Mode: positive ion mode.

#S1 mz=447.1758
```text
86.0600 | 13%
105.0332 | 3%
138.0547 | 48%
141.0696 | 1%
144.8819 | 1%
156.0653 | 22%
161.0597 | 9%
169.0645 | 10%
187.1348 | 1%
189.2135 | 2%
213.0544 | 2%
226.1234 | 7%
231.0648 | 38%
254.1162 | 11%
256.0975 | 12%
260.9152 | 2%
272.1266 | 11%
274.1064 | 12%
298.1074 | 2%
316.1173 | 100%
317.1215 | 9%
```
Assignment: Low-mass fragments fit 86.0600 C4H8NO+. It comes off at 582 s.

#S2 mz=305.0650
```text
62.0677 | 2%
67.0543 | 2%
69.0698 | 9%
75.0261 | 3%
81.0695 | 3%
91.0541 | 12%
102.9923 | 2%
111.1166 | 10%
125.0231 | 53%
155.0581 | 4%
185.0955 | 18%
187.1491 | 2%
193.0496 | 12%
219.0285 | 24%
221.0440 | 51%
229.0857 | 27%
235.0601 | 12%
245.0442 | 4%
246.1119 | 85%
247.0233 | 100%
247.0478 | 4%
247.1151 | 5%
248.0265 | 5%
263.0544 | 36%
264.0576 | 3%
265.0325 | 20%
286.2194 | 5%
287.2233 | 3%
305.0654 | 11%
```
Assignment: Low-mass fragments fit 91.0541 C7H7+, 69.0698 C5H9+. It comes off at 583 s.

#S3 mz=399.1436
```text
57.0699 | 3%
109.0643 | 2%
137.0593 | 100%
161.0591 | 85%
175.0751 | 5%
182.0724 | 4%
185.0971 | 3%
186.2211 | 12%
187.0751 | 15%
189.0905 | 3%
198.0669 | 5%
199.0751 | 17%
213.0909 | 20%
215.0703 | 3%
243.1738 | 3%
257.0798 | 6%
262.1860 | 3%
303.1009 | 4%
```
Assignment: No annotation. It comes off at 583 s.

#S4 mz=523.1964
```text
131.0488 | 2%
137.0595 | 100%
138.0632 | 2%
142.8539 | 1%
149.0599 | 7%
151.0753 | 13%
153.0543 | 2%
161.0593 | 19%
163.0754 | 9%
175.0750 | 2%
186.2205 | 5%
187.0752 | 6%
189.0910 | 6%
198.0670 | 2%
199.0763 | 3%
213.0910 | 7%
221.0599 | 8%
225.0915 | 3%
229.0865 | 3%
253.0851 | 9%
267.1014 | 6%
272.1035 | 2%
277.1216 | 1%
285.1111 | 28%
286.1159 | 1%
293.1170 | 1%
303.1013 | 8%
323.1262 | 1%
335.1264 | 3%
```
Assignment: No annotation. It comes off at 584 s.

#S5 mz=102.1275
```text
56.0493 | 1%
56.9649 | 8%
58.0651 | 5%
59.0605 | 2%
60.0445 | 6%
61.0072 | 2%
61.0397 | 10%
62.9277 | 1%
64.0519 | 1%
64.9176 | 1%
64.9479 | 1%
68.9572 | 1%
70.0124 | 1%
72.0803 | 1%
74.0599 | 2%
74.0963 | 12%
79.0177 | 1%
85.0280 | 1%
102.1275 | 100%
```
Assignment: Low-mass fragments fit 74.0963 C4H12N+, 72.0803 C4H10N+, 58.0651 C3H8N+. It comes off at 585 s.

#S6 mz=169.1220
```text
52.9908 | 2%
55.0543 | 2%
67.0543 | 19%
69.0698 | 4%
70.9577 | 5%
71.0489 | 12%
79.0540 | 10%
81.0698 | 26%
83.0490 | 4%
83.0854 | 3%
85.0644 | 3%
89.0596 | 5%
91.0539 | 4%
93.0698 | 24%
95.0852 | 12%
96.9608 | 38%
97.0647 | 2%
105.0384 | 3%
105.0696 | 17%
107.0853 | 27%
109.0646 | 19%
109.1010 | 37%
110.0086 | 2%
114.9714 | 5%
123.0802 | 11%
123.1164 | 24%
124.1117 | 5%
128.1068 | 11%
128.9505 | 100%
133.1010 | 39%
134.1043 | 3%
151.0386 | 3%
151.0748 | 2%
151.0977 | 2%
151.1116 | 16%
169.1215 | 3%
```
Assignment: Low-mass fragments fit 123.1164 C9H15+, 109.1010 C8H13+, 107.0853 C8H11+, 95.0852 C7H11+, 93.0698 C7H9+, 81.0698 C6H9+, 79.0540 C6H7+, 67.0543 C5H7+. It comes off at 585 s.

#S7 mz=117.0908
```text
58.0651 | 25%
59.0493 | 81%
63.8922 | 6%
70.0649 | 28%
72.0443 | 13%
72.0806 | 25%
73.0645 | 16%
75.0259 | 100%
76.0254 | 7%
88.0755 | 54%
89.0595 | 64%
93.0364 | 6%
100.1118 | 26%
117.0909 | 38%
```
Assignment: The ion at 59.0493 would be the monomer if this is a proton-bound dimer. Low-mass fragments fit 89.0595 C4H9O2+, 88.0755 C4H10NO+, 72.0806 C4H10N+, 72.0443 C3H6NO+, 70.0649 C4H8N+, 59.0493 C3H7O+, 58.0651 C3H8N+. Possible markers: 89.0595 (polyethylene glycol unit), 70.0649 (proline immonium). It comes off at 586 s.

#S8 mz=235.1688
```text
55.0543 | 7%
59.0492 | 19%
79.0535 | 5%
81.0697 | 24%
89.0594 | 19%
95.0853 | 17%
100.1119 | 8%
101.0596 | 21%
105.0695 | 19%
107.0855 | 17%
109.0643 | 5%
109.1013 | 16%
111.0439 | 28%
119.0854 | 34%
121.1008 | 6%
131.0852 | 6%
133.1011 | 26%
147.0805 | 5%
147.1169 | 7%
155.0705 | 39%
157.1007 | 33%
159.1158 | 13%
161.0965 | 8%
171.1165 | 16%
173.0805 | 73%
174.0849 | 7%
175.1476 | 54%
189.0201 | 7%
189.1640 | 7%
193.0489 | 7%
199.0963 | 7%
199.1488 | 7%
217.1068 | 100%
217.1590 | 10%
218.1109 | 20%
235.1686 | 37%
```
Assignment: Low-mass fragments fit 133.1011 C10H13+, 119.0854 C9H11+, 107.0855 C8H11+, 105.0695 C8H9+, 95.0853 C7H11+, 89.0594 C4H9O2+, 81.0697 C6H9+, 59.0492 C3H7O+. Possible markers: 89.0594 (polyethylene glycol unit). It comes off at 586 s.

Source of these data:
The study covers: Bacteria, Fungi
Acquired on: Q Exactive Plus
Preparation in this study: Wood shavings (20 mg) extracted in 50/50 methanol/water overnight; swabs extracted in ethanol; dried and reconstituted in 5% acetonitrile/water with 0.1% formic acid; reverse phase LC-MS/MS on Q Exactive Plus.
Material: surface swab extract (ethanol) of wetted wood coupon
Method: reverse phase LC-MS/MS, Q Exactive Plus
Extract: ethanol swab extract
Title: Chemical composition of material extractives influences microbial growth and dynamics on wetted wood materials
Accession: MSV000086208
